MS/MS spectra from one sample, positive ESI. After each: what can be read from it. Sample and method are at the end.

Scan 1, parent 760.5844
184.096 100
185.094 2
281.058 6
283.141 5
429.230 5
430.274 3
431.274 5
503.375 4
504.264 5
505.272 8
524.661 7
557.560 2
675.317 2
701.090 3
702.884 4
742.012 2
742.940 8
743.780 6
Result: Best ion formula, uncertain: C42H83NO8P+. Likely class: Glycerophospholipids. Eluted at 4899 s.
Assigned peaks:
  184.096 = C9H14NO3+
  431.274 = C19H44O8P+

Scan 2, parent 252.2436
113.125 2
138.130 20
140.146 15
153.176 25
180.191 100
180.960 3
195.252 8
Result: The ion is C15H30N3+. This scan alone may not settle the call. Much of the strong signal is not assigned to this ion. Eluted at 4897 s.

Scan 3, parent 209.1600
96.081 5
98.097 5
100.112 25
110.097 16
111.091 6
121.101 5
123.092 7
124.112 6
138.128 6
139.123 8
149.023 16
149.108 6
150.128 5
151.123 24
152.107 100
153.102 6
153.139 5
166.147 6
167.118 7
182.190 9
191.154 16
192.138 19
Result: Unassigned. Eluted at 4909 s.

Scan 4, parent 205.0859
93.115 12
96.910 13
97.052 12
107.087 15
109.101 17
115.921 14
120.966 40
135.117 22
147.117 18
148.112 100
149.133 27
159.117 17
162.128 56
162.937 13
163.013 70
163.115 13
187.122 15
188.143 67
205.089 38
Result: Fragments with one fitting formula: 107.087 C8H11+. Eluted at 4922 s.

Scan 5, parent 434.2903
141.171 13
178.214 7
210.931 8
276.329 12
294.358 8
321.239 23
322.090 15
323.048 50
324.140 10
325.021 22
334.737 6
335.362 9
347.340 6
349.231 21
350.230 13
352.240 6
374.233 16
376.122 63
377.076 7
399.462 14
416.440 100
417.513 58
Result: Best ion formula, uncertain: C25H40NO5+. Much of the strong signal is not assigned to this ion. Eluted at 4951 s.

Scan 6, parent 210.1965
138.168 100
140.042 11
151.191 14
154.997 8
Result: The ion is C12H24N3+. This scan alone may not settle the call. Much of the strong signal is not assigned to this ion. Eluted at 4929 s.

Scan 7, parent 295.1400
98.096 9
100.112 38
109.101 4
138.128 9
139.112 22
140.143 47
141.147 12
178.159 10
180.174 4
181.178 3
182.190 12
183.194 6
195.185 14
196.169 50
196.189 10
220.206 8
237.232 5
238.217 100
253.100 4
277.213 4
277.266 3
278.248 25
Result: Fragments with one fitting formula: 140.143 C9H18N+, 138.128 C9H16N+, 100.112 C6H14N+, 98.096 C6H12N+. Eluted at 4918 s.

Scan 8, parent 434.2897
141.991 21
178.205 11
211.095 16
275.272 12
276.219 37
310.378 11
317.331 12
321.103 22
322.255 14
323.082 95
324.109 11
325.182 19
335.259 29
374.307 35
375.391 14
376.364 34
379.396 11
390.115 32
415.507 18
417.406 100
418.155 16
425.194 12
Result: Best ion formula, uncertain: C25H40NO5+. Much of the strong signal is not assigned to this ion. Eluted at 4890 s.

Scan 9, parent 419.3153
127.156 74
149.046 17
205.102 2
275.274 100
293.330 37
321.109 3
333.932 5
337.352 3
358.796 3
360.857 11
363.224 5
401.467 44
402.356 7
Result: Best ion formula, uncertain: C26H43O4+. Much of the strong signal is not assigned to this ion. Eluted at 4949 s.

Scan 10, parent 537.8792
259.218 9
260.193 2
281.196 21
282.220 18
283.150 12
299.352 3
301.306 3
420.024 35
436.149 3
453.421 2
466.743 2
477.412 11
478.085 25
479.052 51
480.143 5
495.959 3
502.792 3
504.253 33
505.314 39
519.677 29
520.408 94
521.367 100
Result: Likely inorganic or metal-containing ion. This scan alone may not settle the call. Eluted at 4898 s.

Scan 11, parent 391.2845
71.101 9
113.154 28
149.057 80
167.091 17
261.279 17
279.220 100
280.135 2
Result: Best ion formula, uncertain: C24H39O4+. This scan alone may not settle the call. Much of the strong signal is not assigned to this ion. Eluted at 4922 s.

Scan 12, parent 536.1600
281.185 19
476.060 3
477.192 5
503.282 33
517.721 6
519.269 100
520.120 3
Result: Likely siloxane background ion. This scan alone may not settle the call. Eluted at 4887 s.

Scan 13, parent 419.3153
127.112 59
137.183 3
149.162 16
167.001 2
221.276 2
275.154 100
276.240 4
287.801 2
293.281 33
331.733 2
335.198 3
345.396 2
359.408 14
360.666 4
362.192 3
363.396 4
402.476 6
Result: Best ion formula, uncertain: C26H43O4+. Much of the strong signal is not assigned to this ion. Eluted at 4886 s.

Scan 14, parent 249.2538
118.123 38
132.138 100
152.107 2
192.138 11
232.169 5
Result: Fragments with one fitting formula: 132.138 C7H18NO+, 118.123 C6H16NO+. Eluted at 4928 s.

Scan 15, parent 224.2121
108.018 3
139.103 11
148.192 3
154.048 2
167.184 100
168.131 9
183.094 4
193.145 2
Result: The ion is C13H26N3+. This scan alone may not settle the call. Much of the strong signal is not assigned to this ion. Eluted at 4923 s.

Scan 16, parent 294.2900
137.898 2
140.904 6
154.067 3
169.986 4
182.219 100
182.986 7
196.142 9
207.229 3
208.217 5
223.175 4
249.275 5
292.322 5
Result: The ion is C18H36N3+. This scan alone may not settle the call. Much of the strong signal is not assigned to this ion. Eluted at 4920 s.

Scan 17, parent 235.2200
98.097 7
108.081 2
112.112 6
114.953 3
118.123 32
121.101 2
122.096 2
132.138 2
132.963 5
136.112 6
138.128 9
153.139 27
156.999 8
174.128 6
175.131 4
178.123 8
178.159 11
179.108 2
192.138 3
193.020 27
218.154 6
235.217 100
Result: Unknown. Eluted at 4952 s.

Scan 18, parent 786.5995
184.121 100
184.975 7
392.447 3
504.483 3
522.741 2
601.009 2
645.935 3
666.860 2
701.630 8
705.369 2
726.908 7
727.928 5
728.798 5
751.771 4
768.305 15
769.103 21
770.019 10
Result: Best ion formula, uncertain: C44H85NO8P+. Much of the strong signal is not assigned to this ion. Eluted at 4918 s.

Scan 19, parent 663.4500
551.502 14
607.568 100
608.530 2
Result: The ion is C42H64O4P+. This scan alone may not settle the call. Much of the strong signal is not assigned to this ion. Eluted at 4924 s.

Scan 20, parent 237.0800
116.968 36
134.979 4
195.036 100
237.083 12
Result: Likely calcium adduct ion: CaC8H21O3S+. Eluted at 4940 s.

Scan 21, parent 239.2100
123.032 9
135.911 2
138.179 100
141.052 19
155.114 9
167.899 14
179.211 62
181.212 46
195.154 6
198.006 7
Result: The ion is C14H27N2O+. This scan alone may not settle the call. Much of the strong signal is not assigned to this ion. Eluted at 4893 s.

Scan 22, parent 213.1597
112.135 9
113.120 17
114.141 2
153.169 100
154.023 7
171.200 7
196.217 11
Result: The ion is C11H21N2O2+. This scan alone may not settle the call. Much of the strong signal is not assigned to this ion. Eluted at 4894 s.

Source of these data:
Sample origin: Homo sapiens
Mass spectrometer: LTQ Orbitrap Velos
Method: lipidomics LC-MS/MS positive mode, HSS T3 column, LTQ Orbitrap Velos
Material: primary human airway epithelial cells
Treatment: icMERS-CoV infection
Time: 48 h
Study: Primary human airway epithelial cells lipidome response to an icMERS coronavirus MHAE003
